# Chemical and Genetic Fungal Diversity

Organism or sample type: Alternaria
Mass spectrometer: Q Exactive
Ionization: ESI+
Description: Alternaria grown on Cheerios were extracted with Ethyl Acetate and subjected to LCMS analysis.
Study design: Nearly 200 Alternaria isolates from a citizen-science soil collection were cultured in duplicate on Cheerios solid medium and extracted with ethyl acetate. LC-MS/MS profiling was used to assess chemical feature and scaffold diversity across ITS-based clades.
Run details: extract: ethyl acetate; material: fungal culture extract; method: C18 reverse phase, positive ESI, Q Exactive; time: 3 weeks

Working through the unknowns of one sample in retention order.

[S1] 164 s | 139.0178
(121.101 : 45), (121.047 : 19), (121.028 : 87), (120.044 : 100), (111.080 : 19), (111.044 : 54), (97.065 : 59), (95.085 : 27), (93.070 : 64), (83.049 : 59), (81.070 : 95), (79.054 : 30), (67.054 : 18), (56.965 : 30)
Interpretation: Unassigned.

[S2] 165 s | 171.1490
(171.149 : 66) <C9H19N2O+ (precursor)>, (155.106 : 12), (148.977 : 44), (148.018 : 19), (130.966 : 15), (125.096 : 13) <C8H13O+>, (125.060 : 30), (111.080 : 15) <C7H11O+>, (109.101 : 100) <C8H13+>, (107.085 : 13) <C8H11+>, (89.071 : 46) <C3H9N2O+>, (83.085 : 16) <C6H11+>, (72.044 : 25) <C3H6NO+>, (67.054 : 43) <C5H7+>
Interpretation: Likely formula C9H18N2O ([M+H]+, ion C9H19N2O+). (p = 0.82)

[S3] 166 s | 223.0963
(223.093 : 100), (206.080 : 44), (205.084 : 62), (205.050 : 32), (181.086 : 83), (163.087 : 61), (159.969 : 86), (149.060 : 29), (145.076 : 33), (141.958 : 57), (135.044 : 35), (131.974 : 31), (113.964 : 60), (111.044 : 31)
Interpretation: Losses from the precursor: C2H2O to 181.086. Fragments with one fitting formula: 145.076 C9H9N2+, 111.044 C6H7O2+.

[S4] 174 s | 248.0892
(248.089 : 100) <C11H15NNaO4+ (precursor)>, (231.064 : 14), (219.065 : 14), (208.094 : 88), (207.099 : 19), (207.066 : 15) <C11H11O4+>, (191.070 : 18) <C11H11O3+>, (185.030 : 17), (174.024 : 11), (135.080 : 16) <C9H11O+>, (124.073 : 39) <C5H11NNaO+>, (107.010 : 16) <C4H4NaO2+>, (106.086 : 13) <C4H12NO2+>, (95.049 : 23) <C6H7O+>
Interpretation: Ion formula probably C11H15NNaO4+. (p = 0.86).
Candidates for C11H15NO4 [M+Na]+, with the chance of each: Etilevodopa, CCOC(=O)C(N)Cc1ccc(O)c(O)c1: 0.15 | COC(=O)CCc1c(C)[nH]c(C(=O)O)c1C: 0.03 | none of these: 0.82

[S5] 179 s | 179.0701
(179.069 : 80) <C10H11O3+ (precursor)>, (161.071 : 60), (161.059 : 100) <C10H9O2+>, (152.107 : 13), (151.075 : 16) <C9H11O2+>, (137.060 : 18) <C8H9O2+>, (135.044 : 17) <C8H7O2+>, (133.065 : 57) <C9H9O+>, (120.044 : 24), (119.049 : 29) <C8H7O+>, (105.070 : 40) <C8H9+>, (95.049 : 57) <C6H7O+>, (91.054 : 12) <C7H7+>, (56.965 : 12)
Interpretation: Likely formula C10H10O3 ([M+H]+, ion C10H11O3+). (p = 0.86)

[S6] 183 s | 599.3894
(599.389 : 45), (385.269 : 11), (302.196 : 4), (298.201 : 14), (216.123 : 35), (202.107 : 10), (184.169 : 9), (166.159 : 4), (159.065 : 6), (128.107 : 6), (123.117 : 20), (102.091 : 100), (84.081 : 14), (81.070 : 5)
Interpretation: Formula candidates: C31H55N2O9+, score 0.61. Under C31H55N2O9+: fragment formulas: 385.269 C20H37N2O5+, 298.201 C16H28NO4+, 216.123 C10H18NO4+, 202.107 C9H16NO4+, 184.169 C11H22NO+, 159.065 C7H11O4+, 128.107 C7H14NO+, 123.117 C9H15+, 102.091 C5H12NO+, 84.081 C5H10N+, 81.070 C6H9+.

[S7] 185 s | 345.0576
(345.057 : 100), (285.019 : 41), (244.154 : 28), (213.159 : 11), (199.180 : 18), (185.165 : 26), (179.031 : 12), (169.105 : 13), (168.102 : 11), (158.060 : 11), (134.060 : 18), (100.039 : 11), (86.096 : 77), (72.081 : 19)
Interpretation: Fragments with one fitting formula: 168.102 C9H14NO2+, 100.039 C4H6NO2+, 86.096 C5H12N+, 72.081 C4H10N+. Commonly read as 86.096 (leucine or isoleucine immonium), though other structures fit.

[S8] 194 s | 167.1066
(167.106 : 22) <C10H15O2+ (precursor)>, (149.096 : 10) <C10H13O+>, (149.060 : 100), (139.075 : 13) <C8H11O2+>, (125.060 : 29) <C7H9O2+>, (124.076 : 11), (121.101 : 27) <C9H13+>, (121.065 : 11) <C8H9O+>, (107.085 : 11) <C8H11+>, (97.065 : 14) <C6H9O+>, (93.070 : 20) <C7H9+>, (83.049 : 9) <C5H7O+>, (81.070 : 8) <C6H9+>, (79.054 : 22) <C6H7+>
Interpretation: Likely formula C10H14O2 ([M+H]+, ion C10H15O2+). (p = 0.75)

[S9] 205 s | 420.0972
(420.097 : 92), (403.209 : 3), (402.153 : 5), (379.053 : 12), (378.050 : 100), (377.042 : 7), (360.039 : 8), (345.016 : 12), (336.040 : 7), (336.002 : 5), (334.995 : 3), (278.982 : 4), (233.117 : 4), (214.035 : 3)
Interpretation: Probably not a sample metabolite as such: iron adduct ion, FeC18H24N2O6+. (p = 0.83)

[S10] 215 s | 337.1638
(337.164 : 34) <C18H25O6+ (precursor)>, (319.155 : 40) <C18H23O5+>, (303.049 : 100), (301.143 : 61) <C18H21O4+>, (283.133 : 51) <C18H19O3+>, (255.138 : 37) <C17H19O2+>, (241.122 : 32) <C16H17O2+>, (231.065 : 41), (179.106 : 74) <C11H15O2+>, (177.127 : 31) <C12H17O+>, (161.096 : 80) <C11H13O+>, (133.101 : 29) <C10H13+>, (119.085 : 35) <C9H11+>, (87.044 : 29) <C4H7O2+>
Interpretation: Likely formula C18H24O6 ([M+H]+, ion C18H25O6+). (p = 0.80)

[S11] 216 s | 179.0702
(179.070 : 83) <C10H11O3+ (precursor)>, (161.059 : 64) <C10H9O2+>, (151.075 : 13) <C9H11O2+>, (138.055 : 18), (137.060 : 16) <C8H9O2+>, (135.044 : 12) <C8H7O2+>, (133.101 : 10), (133.065 : 36) <C9H9O+>, (120.044 : 100), (119.049 : 23) <C8H7O+>, (105.070 : 26) <C8H9+>, (95.049 : 36) <C6H7O+>, (91.054 : 9) <C7H7+>, (56.965 : 10)
Interpretation: Likely formula C10H10O3 ([M+H]+, ion C10H11O3+). (p = 0.87)

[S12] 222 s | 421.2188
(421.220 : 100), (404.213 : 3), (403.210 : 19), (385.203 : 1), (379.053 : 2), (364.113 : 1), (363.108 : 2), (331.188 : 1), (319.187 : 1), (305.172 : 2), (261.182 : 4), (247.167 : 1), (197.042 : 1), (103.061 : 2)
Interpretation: Likely formula C21H34O7 ([M+Na]+, ion C21H34NaO7+).

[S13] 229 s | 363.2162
(345.206 : 67) <C21H29O4+>, (327.195 : 52) <C21H27O3+>, (322.063 : 75), (319.153 : 80) <C18H23O5+>, (278.074 : 45), (232.068 : 67), (207.099 : 88), (201.164 : 37) <C15H21+>, (187.148 : 70) <C14H19+>, (177.088 : 77), (163.072 : 100), (159.117 : 42) <C12H15+>, (145.101 : 48) <C11H13+>, (109.101 : 48) <C8H13+>
Interpretation: Composition C21H31O5+; not identified further. (p = 0.94)

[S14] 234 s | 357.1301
(357.130 : 100) <C18H22NaO6+ (precursor)>, (317.099 : 1) <C15H18NaO6+>, (316.087 : 4), (315.083 : 11) <C15H16NaO6+>, (313.140 : 2) <C17H22NaO4+>, (297.074 : 1) <C15H14NaO5+>, (165.088 : 1) <C8H14NaO2+>, (123.117 : 2) <C9H15+>, (120.081 : 1), (102.091 : 10), (101.023 : 1) <C4H5O3+>, (86.096 : 1), (81.070 : 1) <C6H9+>, (62.060 : 1)
Interpretation: Ion formula probably C18H22NaO6+. This scan alone may not settle the call. (p = 0.76)

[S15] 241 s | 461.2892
(461.289 : 61) <C27H41O6+ (precursor)>, (443.278 : 33) <C27H39O5+>, (426.271 : 18), (425.268 : 100) <C27H37O4+>, (408.261 : 11), (407.257 : 52) <C27H35O3+>, (389.247 : 15) <C27H33O2+>, (337.216 : 22), (329.210 : 9) <C21H29O3+>, (311.200 : 22) <C21H27O2+>, (251.175 : 8), (123.080 : 7) <C8H11O+>, (113.059 : 8) <C6H9O2+>, (85.065 : 13) <C5H9O+>
Interpretation: Likely formula C27H40O6 ([M+H]+, ion C27H41O6+). Likely class: Steroids and steroid derivatives. (p = 0.78)

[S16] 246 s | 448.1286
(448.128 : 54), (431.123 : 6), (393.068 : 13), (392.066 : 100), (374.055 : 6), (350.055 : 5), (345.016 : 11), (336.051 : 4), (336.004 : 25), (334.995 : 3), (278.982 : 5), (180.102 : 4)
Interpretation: Likely metal adduct ion. (p = 0.50)

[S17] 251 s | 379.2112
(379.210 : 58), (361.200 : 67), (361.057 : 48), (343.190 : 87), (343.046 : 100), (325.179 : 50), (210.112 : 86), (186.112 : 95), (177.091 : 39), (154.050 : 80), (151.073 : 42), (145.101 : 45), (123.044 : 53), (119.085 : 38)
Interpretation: Losses from the precursor: H2O to 361.200, 2 H2O to 343.190, 3 H2O to 325.179. Fragments with one fitting formula: 154.050 C7H8NO3+, 145.101 C11H13+, 123.044 C7H7O2+, 119.085 C9H11+.

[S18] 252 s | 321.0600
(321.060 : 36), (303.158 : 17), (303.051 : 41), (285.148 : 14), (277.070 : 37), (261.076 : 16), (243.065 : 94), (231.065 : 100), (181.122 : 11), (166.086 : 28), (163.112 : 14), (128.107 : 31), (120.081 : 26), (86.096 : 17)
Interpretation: Losses from the precursor: H2O to 303.051, CO2 to 277.070. Fragments with one fitting formula: 120.081 C8H10N+, 86.096 C5H12N+. Commonly read as 120.081 (phenylalanine immonium), 86.096 (leucine or isoleucine immonium), though other structures fit.

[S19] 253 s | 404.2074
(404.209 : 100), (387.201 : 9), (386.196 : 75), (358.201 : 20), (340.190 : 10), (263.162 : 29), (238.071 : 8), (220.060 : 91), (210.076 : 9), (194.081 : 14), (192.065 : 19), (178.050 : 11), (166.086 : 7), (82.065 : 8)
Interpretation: Formula candidates: C17H35NNaO6S+, score 0.13. Losses from the precursor: H2O to 386.196, CH2O2 to 358.201, CH2O2 + H2O to 340.190. Fragments with one fitting formula: 82.065 C5H8N+.

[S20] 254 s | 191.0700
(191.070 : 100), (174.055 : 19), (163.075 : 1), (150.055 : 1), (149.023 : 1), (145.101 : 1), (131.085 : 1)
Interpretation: Composition C11H11O3+; not identified further. This scan alone may not settle the call.

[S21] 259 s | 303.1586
(303.159 : 36) <C18H23O4+ (precursor)>, (275.058 : 11), (261.075 : 12), (257.044 : 33), (244.069 : 10), (243.065 : 96), (235.096 : 11) <C13H15O4+>, (232.068 : 11), (231.065 : 100) <C13H11O4+>, (191.070 : 46) <C11H11O3+>, (155.034 : 10) <C7H7O4+>, (113.060 : 52) <C6H9O2+>, (95.049 : 73) <C6H7O+>, (67.054 : 14) <C5H7+>
Interpretation: Ion formula probably C18H23O4+. (p = 0.63)

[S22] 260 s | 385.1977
(385.200 : 100) <C21H30NaO5+ (precursor)>, (367.188 : 4) <C21H28NaO4+>, (316.063 : 5), (303.158 : 25) <C18H23O4+>, (274.053 : 5), (246.154 : 5), (246.057 : 5), (245.151 : 57) <C14H22NaO2+>, (235.096 : 5) <C13H15O4+>, (191.106 : 4) <C12H15O2+>, (191.070 : 7) <C11H11O3+>, (163.036 : 5) <C7H8NaO3+>, (95.049 : 22) <C6H7O+>, (86.096 : 4)
Interpretation: Likely formula C21H30O5 ([M+Na]+, ion C21H30NaO5+). (p = 0.83).
Candidates for C21H30O5 [M+Na]+, with the chance of each: Talarolutin A, CC1CC(=O)C2=C(O1)OC1(C)CCC3C(C)(C)C(O)CC(=O)C3(C)C1C2: 0.06 | CC1CC(=O)C2=C(O1)OC1(C)CCC3(O)C(C)(C)CCC(=O)C3(C)C1C2: 0.05 | CC(C=O)=CCCC(C)C1=CCC(C)(O)C1CC1=C(O)CCC(O)C1=O: 0.04 | none of these: 0.85

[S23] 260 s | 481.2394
(481.241 : 100) <C23H38NaO9+ (precursor)>, (464.211 : 8), (463.230 : 45) <C23H36NaO8+>, (432.206 : 4), (431.203 : 23), (401.229 : 6) <C22H34NaO5+>, (369.203 : 11), (305.160 : 4), (276.086 : 3), (273.075 : 3), (223.057 : 4) <C9H12NaO5+>, (198.112 : 6), (123.044 : 3) <C7H7O2+>, (121.065 : 5) <C8H9O+>
Interpretation: Likely formula C23H38O9 ([M+Na]+, ion C23H38NaO9+). This scan alone may not settle the call. (p = 0.84)

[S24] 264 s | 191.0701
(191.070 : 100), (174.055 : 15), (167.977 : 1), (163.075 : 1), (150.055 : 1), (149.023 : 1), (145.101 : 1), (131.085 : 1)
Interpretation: Composition C11H11O3+; not identified further. This scan alone may not settle the call.

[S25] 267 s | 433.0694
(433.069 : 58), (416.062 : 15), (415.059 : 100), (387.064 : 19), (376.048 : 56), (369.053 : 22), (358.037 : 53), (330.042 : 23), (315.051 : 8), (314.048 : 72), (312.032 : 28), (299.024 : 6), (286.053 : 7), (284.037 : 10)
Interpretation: Probably not a sample metabolite as such: iron adduct ion, FeC18H21N2O7+. (p = 0.57)

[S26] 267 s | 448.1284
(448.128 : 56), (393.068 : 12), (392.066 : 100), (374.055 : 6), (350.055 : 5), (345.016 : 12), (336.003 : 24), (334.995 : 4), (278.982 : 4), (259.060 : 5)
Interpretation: Likely metal adduct ion. (p = 0.50)

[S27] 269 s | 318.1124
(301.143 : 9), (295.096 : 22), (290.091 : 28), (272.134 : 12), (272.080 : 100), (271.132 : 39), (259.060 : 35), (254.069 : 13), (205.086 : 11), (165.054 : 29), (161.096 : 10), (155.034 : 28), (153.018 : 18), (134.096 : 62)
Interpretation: Fragments with one fitting formula: 155.034 C7H7O4+, 134.096 C9H12N+.

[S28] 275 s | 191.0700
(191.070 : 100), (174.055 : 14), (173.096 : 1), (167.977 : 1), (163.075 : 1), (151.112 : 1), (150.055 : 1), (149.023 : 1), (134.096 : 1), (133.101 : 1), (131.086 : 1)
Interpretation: Composition C11H11O3+; not identified further. This scan alone may not settle the call.

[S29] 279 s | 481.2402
(481.240 : 100) <C23H38NaO9+ (precursor)>, (463.231 : 1) <C23H36NaO8+>, (449.214 : 10) <C22H34NaO8+>, (440.234 : 6), (439.231 : 14) <C21H36NaO8+>, (419.240 : 7) <C22H36NaO6+>, (387.213 : 3) <C21H32NaO5+>, (377.229 : 1) <C20H34NaO5+>, (347.219 : 6) <C19H32NaO4+>, (315.192 : 2) <C18H28NaO3+>, (247.060 : 2) <C13H11O5+>, (235.060 : 7) <C12H11O5+>, (151.039 : 2) <C8H7O3+>, (104.107 : 2)
Interpretation: Likely formula C23H38O9 ([M+Na]+, ion C23H38NaO9+). (p = 0.87)
